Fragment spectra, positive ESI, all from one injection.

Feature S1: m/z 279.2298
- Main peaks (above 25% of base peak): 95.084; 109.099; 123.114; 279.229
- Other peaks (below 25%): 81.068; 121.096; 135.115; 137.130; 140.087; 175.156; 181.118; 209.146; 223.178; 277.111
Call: Main product ions: 123.114 C9H15+, 109.099 C8H13+, 95.084 C7H11+. The ion is C18H31O2+. Retention 9.2 min.

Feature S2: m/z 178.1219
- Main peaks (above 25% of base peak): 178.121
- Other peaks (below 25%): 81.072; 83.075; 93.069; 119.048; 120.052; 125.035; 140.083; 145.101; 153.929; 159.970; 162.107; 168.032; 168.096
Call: The ion is C11H16NO+. A better scan would help confirm this. Retention 9.2 min.

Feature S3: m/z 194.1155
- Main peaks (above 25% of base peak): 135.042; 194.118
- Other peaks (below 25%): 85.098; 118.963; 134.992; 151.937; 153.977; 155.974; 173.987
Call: The ion is C11H16NO2+. A better scan would help confirm this. Retention 9.3 min.

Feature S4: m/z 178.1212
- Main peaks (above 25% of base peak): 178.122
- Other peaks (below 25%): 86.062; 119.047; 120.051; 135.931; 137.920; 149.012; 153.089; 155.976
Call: The ion is C11H16NO+. A better scan would help confirm this. Retention 9.3 min.

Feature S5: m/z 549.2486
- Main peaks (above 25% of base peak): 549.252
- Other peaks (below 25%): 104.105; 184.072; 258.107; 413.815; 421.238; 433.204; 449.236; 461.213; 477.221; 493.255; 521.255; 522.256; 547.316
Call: Neutral losses: CO to 521.255. Small ions: 104.105 C5H14NO+. Possible markers: 104.105 (choline). Retention 9.4 min.

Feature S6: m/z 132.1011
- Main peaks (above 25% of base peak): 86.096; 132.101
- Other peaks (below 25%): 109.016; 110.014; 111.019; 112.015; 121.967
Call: C6H14NO2+; most likely C6H13NO2 as [M+H]+. No structure assigned. Class: Carboxylic acids and derivatives. A better scan would help confirm this. Confidence 0.92. Retention 9.5 min.
Ranked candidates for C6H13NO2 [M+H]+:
  Leucine, CC(C)CC(N)C(=O)O, p=16%
  Isoleucine, CCC(C)C(N)C(=O)O, p=3%
  something else, p=81%

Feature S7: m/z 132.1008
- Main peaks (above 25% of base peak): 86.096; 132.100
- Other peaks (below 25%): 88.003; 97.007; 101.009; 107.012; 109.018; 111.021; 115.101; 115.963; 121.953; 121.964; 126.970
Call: C6H14NO2+; most likely C6H13NO2 as [M+H]+. No structure assigned. Class: Carboxylic acids and derivatives. A better scan would help confirm this. Confidence 0.92. Retention 9.5 min.
Ranked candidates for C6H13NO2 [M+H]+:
  Leucine, CC(C)CC(N)C(=O)O, p=16%
  Isoleucine, CCC(C)C(N)C(=O)O, p=3%
  something else, p=81%

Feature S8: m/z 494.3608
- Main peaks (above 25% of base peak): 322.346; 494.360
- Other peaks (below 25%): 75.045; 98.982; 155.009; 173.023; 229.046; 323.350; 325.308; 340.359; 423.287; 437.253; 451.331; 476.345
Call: Tentatively the lipid LPE O-20:1 (C25H52NO6P, [M+H]+). Confidence 0.54. Retention 9.6 min.

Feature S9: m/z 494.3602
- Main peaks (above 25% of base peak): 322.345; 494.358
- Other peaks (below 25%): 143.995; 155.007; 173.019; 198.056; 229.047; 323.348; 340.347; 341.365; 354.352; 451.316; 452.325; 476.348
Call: Peaks explained: 476.348 C25H51NO5P+, 451.316 C23H48O6P+, 322.345 C22H44N+, 173.019 C3H10O6P+. Tentative composition C25H53NO6P+. Confidence 0.51. Retention 9.6 min.

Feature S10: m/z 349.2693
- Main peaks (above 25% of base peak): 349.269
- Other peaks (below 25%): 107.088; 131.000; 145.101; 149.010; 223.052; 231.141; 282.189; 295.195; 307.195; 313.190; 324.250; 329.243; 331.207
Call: The ion is C20H38NaO3+. This ion alone may not settle the call. Retention 9.6 min.

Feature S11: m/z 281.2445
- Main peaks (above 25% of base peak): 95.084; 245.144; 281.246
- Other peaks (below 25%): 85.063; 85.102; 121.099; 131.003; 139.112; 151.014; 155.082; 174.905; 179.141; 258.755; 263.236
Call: Peaks explained: 263.236 C18H31O+, 95.084 C7H11+, 85.063 C5H9O+. Tentative composition C18H33O2+. Retention 9.6 min.

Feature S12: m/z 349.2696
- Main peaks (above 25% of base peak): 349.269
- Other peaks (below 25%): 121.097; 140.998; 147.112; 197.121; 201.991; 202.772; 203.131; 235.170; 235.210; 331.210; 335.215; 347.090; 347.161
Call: Tentative composition C20H38NaO3+. This ion alone may not settle the call. Retention 9.6 min.

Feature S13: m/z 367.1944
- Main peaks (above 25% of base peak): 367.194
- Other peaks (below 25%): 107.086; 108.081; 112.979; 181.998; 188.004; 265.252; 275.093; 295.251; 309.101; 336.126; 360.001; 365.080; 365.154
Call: Small ions: 108.081 C7H10N+, 107.086 C8H11+. Retention 9.7 min.

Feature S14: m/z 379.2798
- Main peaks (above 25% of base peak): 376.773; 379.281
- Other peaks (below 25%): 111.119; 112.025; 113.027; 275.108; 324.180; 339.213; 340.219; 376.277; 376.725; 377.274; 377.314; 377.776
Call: Tentative composition C21H40NaO4+. A better scan would help confirm this. Retention 9.7 min.

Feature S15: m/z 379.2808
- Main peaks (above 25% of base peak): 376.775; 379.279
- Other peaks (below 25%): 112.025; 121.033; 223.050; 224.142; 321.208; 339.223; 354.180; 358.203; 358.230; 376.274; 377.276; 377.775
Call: Tentative composition C21H40NaO4+. Retention 9.7 min.

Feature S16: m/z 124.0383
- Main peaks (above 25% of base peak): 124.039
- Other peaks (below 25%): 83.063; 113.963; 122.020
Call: Tentative composition C6H6NO2+. Retention 9.8 min.

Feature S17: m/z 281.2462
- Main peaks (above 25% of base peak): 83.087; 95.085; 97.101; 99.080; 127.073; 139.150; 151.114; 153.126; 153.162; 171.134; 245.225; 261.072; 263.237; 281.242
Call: The ion is C18H33O2+. Retention 9.8 min.

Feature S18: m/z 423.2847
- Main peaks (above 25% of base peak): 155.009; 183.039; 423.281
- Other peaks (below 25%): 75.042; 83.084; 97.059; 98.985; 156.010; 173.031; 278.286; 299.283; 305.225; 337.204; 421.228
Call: C21H44O6P+; most likely C21H43O6P as [M+H]+. No structure assigned. A better scan would help confirm this. Confidence 0.72. Retention 9.8 min.

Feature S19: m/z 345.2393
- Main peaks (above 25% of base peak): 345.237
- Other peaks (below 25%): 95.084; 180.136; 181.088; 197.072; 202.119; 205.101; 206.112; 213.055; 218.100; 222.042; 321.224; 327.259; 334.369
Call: Tentative composition C22H33O3+. A better scan would help confirm this. Retention 9.8 min.

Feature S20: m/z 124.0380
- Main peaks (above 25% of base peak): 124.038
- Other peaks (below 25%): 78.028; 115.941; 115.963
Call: The ion is C6H6NO2+. A better scan would help confirm this. Retention 9.8 min.

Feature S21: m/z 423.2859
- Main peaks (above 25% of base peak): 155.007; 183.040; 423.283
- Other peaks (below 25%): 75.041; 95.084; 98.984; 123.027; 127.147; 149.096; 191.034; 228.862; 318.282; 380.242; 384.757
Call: Tentative composition C21H44O6P+. A better scan would help confirm this. Confidence 0.74. Retention 9.9 min.

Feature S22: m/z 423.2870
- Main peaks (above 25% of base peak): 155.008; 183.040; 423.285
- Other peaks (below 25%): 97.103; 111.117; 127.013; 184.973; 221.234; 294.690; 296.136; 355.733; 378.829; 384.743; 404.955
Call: Tentative composition C21H44O6P+. A better scan would help confirm this. Confidence 0.75. Retention 9.9 min.

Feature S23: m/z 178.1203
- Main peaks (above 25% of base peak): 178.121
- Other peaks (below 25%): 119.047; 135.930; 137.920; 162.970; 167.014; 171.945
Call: The ion is C11H16NO+. A better scan would help confirm this. Retention 9.9 min.

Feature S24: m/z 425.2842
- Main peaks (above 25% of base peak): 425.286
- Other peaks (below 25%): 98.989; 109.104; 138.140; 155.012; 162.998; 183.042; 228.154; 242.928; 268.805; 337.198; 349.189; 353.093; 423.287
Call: Tentative composition C24H41O6+. A better scan would help confirm this. Retention 10.0 min.

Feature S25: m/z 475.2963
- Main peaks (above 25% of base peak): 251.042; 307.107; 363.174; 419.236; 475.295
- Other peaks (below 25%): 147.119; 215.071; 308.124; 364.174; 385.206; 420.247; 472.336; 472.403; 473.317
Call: The ion is C28H44O4P+. A better scan would help confirm this. Retention 10.0 min.

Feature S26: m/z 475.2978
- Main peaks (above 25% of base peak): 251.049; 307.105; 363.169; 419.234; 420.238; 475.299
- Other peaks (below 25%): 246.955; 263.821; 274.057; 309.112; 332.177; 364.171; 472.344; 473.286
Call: [M+H]+ of C28H43O4P; best candidate, uncertain: bis(2,4-ditert-butylphenyl) hydrogen phosphate, CC(C)(C)c1ccc(OP(=O)(O)Oc2ccc(C(C)(C)C)cc2C(C)(C)C)c(C(C)(C)C)c1. Class: Organic phosphoric acids and derivatives. A better scan would help confirm this. Confidence 0.53. Retention 10.0 min.
Ranked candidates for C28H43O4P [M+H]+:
  bis(2,4-ditert-butylphenyl) hydrogen phosphate, CC(C)(C)c1ccc(OP(=O)(O)Oc2ccc(C(C)(C)C)cc2C(C)(C)C)c(C(C)(C)C)c1, p=53%
  something else, p=47%

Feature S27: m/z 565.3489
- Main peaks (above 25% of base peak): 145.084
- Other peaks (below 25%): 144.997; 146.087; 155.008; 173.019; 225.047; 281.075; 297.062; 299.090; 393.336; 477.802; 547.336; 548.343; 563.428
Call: Assigned ions: 547.336 C28H52O8P+, 281.075 C10H18O7P+, 155.008 C3H8O5P+, 145.084 C7H13O3+. C28H54O9P+; most likely C28H53O9P as [M+H]+. No structure assigned. Confidence 0.93. Retention 10.1 min.

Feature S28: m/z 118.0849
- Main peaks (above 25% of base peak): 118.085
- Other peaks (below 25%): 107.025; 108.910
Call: Tentative composition C5H12NO2+. A better scan would help confirm this. Retention 10.1 min.

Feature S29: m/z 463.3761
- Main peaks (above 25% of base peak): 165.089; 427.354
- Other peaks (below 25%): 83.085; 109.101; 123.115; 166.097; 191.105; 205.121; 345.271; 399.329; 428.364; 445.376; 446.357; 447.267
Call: Peaks explained: 427.354 C29H47O2+, 205.121 C13H17O2+, 165.089 C10H13O2+. [M+H]+ of C29H50O4; a weak lead is Cc1c(C)c2c(c(C)c1O)CCC(C)(CCCC(C)CCCC(C)(O)CCCC(C)(C)O)O2 or something close to it. Class: Prenol lipids. Confidence 0.50. Retention 10.1 min.
Ranked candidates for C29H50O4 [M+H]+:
  Cc1c(C)c2c(c(C)c1O)CCC(C)(CCCC(C)CCCC(C)(O)CCCC(C)(C)O)O2, p=37%
  CC1=C(C)C(=O)C(CCC(C)(O)CCCC(C)CCCC(C)CCCC(C)(C)O)=C(C)C1=O, p=10%
  Cc1c(C)c2c(c(C)c1O)CCC(C)(CCCC(C)CC(O)CC(C)CCCC(C)(C)O)O2, p=9%
  Cc1c(C)c2c(c(C)c1O)CC(O)C(C)(CCCC(C)CCCC(C)CCCC(C)CO)O2 (in silico), p=4%
  something else, p=40%

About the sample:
Source: Mus musculus
Acquired on: maXis
Preparation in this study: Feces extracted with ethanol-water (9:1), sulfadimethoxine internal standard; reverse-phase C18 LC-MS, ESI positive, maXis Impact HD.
Strain: C57Bl/6
Antibiotics: none
Time: 6 months
Treatment: normal chow diet
Material: feces
Method: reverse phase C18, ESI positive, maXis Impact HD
Extract: ethanol-water (9:1)
Genotype: wild type
Dataset: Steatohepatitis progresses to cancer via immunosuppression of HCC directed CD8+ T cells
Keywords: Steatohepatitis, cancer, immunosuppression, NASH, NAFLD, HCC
